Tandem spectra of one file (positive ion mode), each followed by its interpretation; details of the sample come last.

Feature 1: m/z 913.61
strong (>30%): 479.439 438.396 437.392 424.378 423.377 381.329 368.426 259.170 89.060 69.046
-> Low-mass fragments fit 89.060 C4H9O2+, 69.046 C3H5N2+. Formula: undetermined. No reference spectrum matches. RT = 18.6 min

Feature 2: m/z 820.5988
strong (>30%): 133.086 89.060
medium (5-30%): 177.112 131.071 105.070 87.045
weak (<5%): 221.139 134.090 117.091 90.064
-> Low-mass fragments fit 133.086 C6H13O3+, 89.060 C4H9O2+, 87.045 C4H7O2+. Formula: undetermined. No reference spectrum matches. RT = 18.6 min

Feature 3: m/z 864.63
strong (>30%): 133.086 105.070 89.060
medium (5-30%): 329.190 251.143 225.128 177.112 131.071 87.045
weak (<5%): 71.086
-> Low-mass fragments fit 133.086 C6H13O3+, 105.070 C8H9+, 89.060 C4H9O2+. Formula: undetermined. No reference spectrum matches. RT = 18.6 min

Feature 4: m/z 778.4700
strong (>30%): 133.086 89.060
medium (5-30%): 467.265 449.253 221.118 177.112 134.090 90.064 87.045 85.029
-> Low-mass fragments fit 133.086 C6H13O3+, 89.060 C4H9O2+, 87.045 C4H7O2+. Formula: undetermined. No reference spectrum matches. RT = 18.6 min

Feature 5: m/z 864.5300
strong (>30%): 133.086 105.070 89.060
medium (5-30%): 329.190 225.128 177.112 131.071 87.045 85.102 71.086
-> Low-mass fragments fit 133.086 C6H13O3+, 105.070 C8H9+, 89.060 C4H9O2+. Formula: undetermined. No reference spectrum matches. RT = 18.7 min

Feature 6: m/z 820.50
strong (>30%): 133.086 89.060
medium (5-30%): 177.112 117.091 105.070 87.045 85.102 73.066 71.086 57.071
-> Low-mass fragments fit 133.086 C6H13O3+, 89.060 C4H9O2+, 87.045 C4H7O2+. Formula: undetermined. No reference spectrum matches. RT = 18.7 min

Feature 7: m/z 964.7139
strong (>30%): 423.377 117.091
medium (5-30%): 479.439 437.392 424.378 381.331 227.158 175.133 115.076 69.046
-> Low-mass fragments fit 117.091 C6H13O2+, 115.076 C6H11O2+, 69.046 C3H5N2+. Formula: undetermined. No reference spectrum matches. RT = 18.8 min

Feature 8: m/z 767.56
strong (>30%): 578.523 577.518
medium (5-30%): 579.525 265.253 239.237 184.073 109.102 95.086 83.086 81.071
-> Low-mass fragments fit 95.086 C7H11+, 83.086 C6H11+, 81.071 C6H9+. Formula: undetermined. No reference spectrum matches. RT = 18.9 min

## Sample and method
Source: Nostoc punctiforme
Mass spectrometer: Q Exactive
Preparation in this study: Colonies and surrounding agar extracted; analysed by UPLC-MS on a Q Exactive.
Genotype: pks2 knockout
Strain: ATCC 29133 (PCC 73102)
Dataset: Nostoc punctiforme ATCC 29133
MassIVE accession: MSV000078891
